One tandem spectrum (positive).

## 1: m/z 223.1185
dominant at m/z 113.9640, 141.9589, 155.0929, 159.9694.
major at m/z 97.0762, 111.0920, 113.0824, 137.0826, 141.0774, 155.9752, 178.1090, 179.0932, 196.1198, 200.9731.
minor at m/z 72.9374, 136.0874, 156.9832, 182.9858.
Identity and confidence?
Ion formula probably C9H19O6+. This spectrum alone may not be enough to confirm it. Much of the strong signal is not assigned to this ion. It comes off at 8.0 min.

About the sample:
Sample origin: Homo sapiens
MS platform: Q Exactive
Material: serum
Title: U19 T1000 Serum Untargeted Metabolomics
Tags: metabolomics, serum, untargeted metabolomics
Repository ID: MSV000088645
